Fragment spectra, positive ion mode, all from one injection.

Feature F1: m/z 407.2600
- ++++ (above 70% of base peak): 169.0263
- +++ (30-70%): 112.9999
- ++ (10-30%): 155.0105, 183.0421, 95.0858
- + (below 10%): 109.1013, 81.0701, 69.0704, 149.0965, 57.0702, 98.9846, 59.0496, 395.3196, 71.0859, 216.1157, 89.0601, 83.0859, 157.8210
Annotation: Small ions: 109.1013 C8H13+, 95.0858 C7H11+, 81.0701 C6H9+. No confident formula. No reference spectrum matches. Observed at 7.0 min.

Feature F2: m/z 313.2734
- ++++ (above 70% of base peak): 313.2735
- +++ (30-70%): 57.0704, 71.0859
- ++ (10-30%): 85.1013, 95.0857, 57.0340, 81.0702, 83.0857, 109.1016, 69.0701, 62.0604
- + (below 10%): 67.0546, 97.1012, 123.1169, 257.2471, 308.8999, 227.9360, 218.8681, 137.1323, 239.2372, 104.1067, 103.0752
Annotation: Probably MG 16:0, C19H38O4, as [M+H-H2O]+. Observed at 7.0 min.
Peaks:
m/z 313.2735 C19H37O3+ (precursor)
m/z 257.2471 C16H33O2+
m/z 239.2372 C16H31O+
m/z 137.1323 C10H17+
m/z 123.1169 C9H15+
m/z 109.1016 C8H13+
m/z 103.0752 C5H11O2+
m/z 97.1012 C7H13+
m/z 95.0857 C7H11+
m/z 85.1013 C6H13+
m/z 83.0857 C6H11+
m/z 81.0702 C6H9+
m/z 71.0859 C5H11+
m/z 69.0701 C5H9+
m/z 67.0546 C5H7+
m/z 57.0704 C4H9+
m/z 57.0340 C3H5O+

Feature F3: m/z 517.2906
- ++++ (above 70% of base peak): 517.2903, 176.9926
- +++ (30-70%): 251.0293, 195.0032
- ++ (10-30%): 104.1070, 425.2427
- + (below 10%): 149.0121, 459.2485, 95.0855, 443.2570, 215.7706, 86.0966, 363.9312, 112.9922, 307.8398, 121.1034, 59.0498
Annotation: Tentatively the lipid LPG O-18:2 (C24H47O8P, [M+Na]+). A better scan would help confirm this. Observed at 7.0 min.
Peaks:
m/z 517.2903 C24H47NaO8P+ (precursor)
m/z 459.2485 C21H41NaO7P+
m/z 443.2570 C23H40O6P+
m/z 425.2427 C21H39NaO5P+
m/z 251.0293 C6H13NaO7P+
m/z 195.0032 C3H9NaO6P+
m/z 176.9926 C3H7NaO5P+
m/z 95.0855 C7H11+
m/z 59.0498 C3H7O+

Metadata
Organism: Mus musculus
Instrument: Q Exactive
Preparation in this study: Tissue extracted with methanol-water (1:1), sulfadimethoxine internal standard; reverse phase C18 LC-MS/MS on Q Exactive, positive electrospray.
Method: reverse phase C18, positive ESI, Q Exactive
Extract: methanol-water (1:1)
Title: ABX 3D Mouse Plates 1-16
